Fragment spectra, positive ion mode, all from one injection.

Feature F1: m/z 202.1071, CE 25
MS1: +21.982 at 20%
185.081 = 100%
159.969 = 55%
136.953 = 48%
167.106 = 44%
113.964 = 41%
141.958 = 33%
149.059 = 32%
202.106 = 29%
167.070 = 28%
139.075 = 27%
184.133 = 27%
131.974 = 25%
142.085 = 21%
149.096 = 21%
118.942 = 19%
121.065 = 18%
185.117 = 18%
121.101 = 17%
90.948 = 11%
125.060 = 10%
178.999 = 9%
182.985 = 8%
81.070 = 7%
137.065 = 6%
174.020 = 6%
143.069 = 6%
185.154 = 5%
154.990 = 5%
The ion is C9H16NO4+. Retention 1311 s.

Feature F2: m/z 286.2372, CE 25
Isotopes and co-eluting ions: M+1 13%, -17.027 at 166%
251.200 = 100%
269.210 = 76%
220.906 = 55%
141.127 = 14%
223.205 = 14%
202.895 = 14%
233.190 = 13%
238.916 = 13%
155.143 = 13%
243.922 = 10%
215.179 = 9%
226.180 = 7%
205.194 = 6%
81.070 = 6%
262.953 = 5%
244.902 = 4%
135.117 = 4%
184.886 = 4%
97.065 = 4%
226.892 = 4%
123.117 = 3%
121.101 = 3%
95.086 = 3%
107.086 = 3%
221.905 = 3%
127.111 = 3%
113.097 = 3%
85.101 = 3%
Ion C16H32NO3+, likely [M+NH4]+ of C16H28O3; structure open. Retention 1311 s.
Peak formulas, by exact mass: 81.070 = C6H9+; 141.127 = C9H17O+; 155.143 = C10H19O+; 223.205 = C15H27O+ (loss of CH5NO2); 226.180 = C13H24NO2+ (loss of C3H8O); 233.190 = C16H25O+ (loss of 2 H2O + NH3); 251.200 = C16H27O2+ (loss of H2O + NH3); 269.210 = C16H29O3+ (loss of NH3)

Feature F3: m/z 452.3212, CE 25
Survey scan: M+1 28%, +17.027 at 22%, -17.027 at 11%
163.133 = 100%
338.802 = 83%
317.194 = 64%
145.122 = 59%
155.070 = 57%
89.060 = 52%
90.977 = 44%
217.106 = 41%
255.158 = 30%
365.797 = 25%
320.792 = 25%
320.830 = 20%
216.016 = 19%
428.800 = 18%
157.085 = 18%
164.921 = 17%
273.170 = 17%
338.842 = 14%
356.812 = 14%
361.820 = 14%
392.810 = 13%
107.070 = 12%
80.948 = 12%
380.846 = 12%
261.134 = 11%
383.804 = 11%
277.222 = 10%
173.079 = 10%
Tentatively Bis[2-(2-butoxyethoxy)ethyl] hexandioate, CCCCOCCOCCOC(=O)CCCCC(=O)OCCOCCOCCCC (C22H42O8, [M+NH4]+). Much of the strong signal is not assigned to this ion. Retention 1312 s.

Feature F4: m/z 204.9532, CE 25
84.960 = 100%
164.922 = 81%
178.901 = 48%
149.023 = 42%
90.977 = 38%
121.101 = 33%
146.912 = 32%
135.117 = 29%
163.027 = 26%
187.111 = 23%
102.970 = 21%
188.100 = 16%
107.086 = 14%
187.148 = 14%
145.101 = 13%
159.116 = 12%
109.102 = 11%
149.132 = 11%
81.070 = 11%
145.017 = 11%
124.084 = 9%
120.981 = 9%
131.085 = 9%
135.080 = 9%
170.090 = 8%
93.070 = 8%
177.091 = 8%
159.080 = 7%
Unassigned. The spectrum may be mixed. Retention 1312 s.

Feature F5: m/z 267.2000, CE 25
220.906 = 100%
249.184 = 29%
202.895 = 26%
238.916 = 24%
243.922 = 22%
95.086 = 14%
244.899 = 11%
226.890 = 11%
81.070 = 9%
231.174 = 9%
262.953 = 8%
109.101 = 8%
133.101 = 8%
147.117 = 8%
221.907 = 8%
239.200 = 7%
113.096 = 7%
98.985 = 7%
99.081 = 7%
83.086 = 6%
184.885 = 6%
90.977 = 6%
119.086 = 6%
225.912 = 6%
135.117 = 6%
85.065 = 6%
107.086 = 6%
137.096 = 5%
Unknown. Retention 1314 s.

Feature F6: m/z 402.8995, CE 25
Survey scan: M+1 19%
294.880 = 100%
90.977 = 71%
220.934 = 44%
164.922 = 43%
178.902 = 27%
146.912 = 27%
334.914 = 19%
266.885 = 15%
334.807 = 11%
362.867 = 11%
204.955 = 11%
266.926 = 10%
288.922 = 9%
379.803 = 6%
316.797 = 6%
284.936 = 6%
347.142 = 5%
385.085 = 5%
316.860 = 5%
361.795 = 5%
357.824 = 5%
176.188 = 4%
Reads as inorganic or metal-containing ion. Retention 1316 s.

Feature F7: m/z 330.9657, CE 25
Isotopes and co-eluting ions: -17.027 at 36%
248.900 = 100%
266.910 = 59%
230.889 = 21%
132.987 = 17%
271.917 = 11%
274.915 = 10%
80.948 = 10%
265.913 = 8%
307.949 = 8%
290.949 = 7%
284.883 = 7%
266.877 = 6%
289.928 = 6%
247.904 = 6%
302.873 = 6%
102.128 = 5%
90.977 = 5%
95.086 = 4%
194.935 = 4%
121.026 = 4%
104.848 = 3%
Reads as inorganic or metal-containing ion. Retention 1318 s.

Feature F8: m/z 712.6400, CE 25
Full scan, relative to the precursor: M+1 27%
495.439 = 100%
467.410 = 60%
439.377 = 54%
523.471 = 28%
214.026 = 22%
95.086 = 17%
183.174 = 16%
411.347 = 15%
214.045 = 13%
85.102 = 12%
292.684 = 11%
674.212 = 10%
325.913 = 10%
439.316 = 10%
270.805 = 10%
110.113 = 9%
The ion is C43H86NO6+. Retention 1318 s.

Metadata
Organism: Homo sapiens
Mass spectrometer: ABI Sciex 6600 TripleTOF
Strain: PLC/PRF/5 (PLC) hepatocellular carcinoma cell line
Material: Cultured cells
Genotype: circLARP2 knockout
Sample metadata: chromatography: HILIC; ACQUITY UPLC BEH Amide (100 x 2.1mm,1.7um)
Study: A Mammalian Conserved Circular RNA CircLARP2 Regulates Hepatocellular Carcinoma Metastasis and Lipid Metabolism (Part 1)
